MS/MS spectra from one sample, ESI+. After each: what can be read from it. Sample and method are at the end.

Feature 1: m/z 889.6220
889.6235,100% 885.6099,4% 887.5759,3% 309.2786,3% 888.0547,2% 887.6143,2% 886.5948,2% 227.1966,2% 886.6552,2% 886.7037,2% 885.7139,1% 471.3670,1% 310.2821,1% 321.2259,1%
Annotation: Tentative composition C46H90NaO14+. This scan alone may not settle the call. RT = 519 s

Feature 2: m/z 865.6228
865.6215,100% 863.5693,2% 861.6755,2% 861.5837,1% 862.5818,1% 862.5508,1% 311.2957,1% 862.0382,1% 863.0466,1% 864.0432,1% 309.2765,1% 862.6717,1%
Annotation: Tentative composition C44H90NaO14+. This ion alone may not settle the call. RT = 490 s

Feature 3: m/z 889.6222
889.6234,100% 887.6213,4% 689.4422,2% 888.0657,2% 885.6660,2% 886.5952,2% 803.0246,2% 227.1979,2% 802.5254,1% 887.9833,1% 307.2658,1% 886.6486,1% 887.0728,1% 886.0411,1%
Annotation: Tentative composition C46H90NaO14+. This scan alone may not settle the call. RT = 519 s

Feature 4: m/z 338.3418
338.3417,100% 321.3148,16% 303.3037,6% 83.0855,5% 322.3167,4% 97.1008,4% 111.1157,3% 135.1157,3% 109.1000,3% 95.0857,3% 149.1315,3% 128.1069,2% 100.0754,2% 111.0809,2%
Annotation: Losses from the precursor: NH3 to 321.3148, H2O + NH3 to 303.3037. A weak lead: FA 22:1 amide, C22H43NO, [M+H]+. Confidence 0.51. RT = 494 s

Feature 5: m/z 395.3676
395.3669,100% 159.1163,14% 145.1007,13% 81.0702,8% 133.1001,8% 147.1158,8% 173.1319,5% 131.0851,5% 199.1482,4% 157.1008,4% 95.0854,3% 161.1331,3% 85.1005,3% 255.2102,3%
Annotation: Tentative composition C29H47+. Likely class: Steroids and steroid derivatives. Confidence 0.88. RT = 494 s.
Chance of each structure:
Ikshusterol, CCC(CCC(C)C1CCC2C3C(O)C=C4CC(O)CCC4(C)C3CCC12C)C(C)C as [M+H-2H2O]+ (0.19)
Stigmast-4-ene-3,6-diol, CCC(CCC(C)C1CCC2C3CC(O)C4=CC(O)CCC4(C)C3CCC12C)C(C)C as [M+H-2H2O]+ (0.04)
CCC(CCC(C)C1CCC2C3C=CC4=CC=CCC4(C)C3CCC12C)C(C)C as [M+H]+ (0.04)
none of these (0.73)

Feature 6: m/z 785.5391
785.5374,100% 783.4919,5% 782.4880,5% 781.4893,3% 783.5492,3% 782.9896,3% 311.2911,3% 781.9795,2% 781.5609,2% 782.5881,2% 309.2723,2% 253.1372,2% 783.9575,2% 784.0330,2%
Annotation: Not annotated. RT = 496 s

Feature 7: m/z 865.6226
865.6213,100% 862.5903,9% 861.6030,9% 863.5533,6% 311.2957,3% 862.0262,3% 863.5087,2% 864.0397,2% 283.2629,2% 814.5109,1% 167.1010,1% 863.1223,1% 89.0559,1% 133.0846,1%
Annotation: Tentative composition C44H90NaO14+. This ion alone may not settle the call. RT = 492 s

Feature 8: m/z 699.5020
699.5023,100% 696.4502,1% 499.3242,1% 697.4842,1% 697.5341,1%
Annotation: Tentative composition C45H68N2O2P+. RT = 517 s

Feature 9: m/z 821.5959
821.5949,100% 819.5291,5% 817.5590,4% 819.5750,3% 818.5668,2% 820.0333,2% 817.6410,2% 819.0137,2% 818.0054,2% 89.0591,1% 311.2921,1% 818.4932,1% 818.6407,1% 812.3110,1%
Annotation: Tentative composition C42H86NaO13+. This ion alone may not settle the call. RT = 493 s

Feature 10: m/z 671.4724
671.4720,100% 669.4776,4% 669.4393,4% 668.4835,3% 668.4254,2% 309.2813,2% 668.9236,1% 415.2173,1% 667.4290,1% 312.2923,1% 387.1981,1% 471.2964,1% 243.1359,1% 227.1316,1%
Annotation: The ion is C37H67O10+. This scan alone may not settle the call. RT = 492 s

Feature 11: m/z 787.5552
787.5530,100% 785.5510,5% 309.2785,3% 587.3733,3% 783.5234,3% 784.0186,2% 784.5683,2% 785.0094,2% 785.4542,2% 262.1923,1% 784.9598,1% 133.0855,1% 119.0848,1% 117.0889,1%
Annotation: Low-mass fragments fit 133.0855 C6H13O3+, 119.0848 C9H11+. Often a marker: 133.0855 (polyethylene glycol unit); isomers are possible. RT = 510 s

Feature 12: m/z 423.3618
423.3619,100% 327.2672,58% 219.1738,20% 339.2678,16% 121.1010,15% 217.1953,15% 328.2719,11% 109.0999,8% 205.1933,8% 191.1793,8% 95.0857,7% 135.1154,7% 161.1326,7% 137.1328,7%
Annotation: Ion C30H47O+, likely [M+H]+ of C30H46O; structure open. Confidence 0.85. RT = 491 s

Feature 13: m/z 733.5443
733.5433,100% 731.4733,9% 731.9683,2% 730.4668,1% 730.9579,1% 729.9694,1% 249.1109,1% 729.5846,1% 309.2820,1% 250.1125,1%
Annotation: Tentative composition C38H78NaO11+. This ion alone may not settle the call. RT = 494 s

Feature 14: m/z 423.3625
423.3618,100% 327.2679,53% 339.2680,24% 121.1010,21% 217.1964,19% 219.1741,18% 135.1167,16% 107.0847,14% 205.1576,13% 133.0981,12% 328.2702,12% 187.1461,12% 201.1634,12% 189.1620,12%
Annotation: Ion C30H47O+, likely [M+H]+ of C30H46O; structure open. Confidence 0.83. RT = 490 s

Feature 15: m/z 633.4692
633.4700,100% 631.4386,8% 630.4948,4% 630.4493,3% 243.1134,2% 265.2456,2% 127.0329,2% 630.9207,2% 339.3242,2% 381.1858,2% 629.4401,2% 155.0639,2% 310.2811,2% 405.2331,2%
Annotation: Tentative composition C38H65O7+. This scan alone may not settle the call. RT = 508 s

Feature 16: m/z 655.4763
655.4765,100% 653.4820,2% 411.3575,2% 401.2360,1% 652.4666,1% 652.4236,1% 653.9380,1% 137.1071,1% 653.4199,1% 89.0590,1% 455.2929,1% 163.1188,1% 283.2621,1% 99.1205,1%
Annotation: Low-mass fragments fit 137.1071 C8H13N2+, 89.0590 C4H9O2+. Often a marker: 89.0590 (polyethylene glycol unit); isomers are possible. RT = 518 s

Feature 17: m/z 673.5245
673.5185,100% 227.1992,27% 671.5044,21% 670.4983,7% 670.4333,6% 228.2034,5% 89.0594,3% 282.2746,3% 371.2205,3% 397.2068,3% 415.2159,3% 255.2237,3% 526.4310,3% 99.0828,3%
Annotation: Low-mass fragments fit 89.0594 C4H9O2+. RT = 516 s

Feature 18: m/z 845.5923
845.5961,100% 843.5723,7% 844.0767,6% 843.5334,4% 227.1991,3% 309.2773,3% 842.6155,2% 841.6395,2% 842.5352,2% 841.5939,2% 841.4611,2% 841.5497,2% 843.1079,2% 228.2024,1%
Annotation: Tentative composition C44H86NaO13+. This scan alone may not settle the call. RT = 521 s

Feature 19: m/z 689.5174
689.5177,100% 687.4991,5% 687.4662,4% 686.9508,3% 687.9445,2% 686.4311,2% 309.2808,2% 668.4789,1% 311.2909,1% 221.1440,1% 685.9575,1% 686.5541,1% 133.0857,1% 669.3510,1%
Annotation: Tentative composition C36H74NaO10+. This ion alone may not settle the call. RT = 497 s

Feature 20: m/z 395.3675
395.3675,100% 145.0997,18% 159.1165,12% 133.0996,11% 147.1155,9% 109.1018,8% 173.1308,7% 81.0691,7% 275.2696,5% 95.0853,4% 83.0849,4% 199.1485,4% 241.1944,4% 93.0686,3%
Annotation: The ion is C29H47+. This scan alone may not settle the call. Confidence 0.95. RT = 492 s

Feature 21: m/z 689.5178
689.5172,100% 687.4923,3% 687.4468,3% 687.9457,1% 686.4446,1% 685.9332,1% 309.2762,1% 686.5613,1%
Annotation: Tentative composition C36H74NaO10+. This ion alone may not settle the call. RT = 496 s

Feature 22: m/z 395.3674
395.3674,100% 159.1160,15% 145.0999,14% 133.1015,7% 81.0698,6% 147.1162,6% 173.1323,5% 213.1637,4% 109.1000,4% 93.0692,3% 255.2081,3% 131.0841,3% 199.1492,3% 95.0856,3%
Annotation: Tentative composition C29H47+. Confidence 0.88. RT = 493 s.
Chance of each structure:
Ikshusterol, CCC(CCC(C)C1CCC2C3C(O)C=C4CC(O)CCC4(C)C3CCC12C)C(C)C as [M+H-2H2O]+ (0.19)
Stigmast-4-ene-3,6-diol, CCC(CCC(C)C1CCC2C3CC(O)C4=CC(O)CCC4(C)C3CCC12C)C(C)C as [M+H-2H2O]+ (0.04)
CCC(CCC(C)C1CCC2C3C=CC4=CC=CCC4(C)C3CCC12C)C(C)C as [M+H]+ (0.04)
none of these (0.73)

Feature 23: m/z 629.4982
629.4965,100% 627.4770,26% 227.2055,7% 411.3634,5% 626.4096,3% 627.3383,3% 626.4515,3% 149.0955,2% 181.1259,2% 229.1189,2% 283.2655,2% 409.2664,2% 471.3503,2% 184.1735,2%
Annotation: Low-mass fragments fit 149.0955 C10H13O+. RT = 521 s

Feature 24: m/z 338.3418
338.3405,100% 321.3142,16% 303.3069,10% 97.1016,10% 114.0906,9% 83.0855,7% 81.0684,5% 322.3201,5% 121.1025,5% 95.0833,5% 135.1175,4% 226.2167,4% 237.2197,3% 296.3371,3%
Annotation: Losses from the precursor: NH3 to 321.3142. Likely the lipid FA 22:1 amide (C22H43NO, [M+H]+). RT = 493 s

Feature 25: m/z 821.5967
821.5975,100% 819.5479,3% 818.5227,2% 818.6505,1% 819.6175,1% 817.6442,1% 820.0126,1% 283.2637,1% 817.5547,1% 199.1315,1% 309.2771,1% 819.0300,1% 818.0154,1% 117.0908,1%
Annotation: Tentative composition C42H86NaO13+. This ion alone may not settle the call. RT = 491 s

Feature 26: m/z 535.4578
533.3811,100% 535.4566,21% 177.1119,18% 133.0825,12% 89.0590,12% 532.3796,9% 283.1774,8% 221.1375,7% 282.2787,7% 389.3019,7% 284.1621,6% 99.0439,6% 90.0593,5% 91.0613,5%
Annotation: The ion is C30H63O7+. This scan alone may not settle the call. Much of the strong signal is not assigned to this ion. RT = 500 s

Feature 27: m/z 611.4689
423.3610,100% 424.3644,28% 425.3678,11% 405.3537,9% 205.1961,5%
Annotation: Ion C39H63O5+, likely [M+H]+ of C39H62O5; structure open. This scan alone may not settle the call. Confidence 0.79. RT = 513 s

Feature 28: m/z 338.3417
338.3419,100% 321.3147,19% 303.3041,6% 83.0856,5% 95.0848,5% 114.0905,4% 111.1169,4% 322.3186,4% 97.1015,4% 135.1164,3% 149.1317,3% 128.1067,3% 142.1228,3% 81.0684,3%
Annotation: Losses from the precursor: NH3 to 321.3147, H2O + NH3 to 303.3041. A weak lead: FA 22:1 amide, C22H43NO, [M+H]+. Confidence 0.50. RT = 493 s

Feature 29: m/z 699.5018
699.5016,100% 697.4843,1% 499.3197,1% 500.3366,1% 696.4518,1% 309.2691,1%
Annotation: Tentative composition C45H68N2O2P+. RT = 516 s
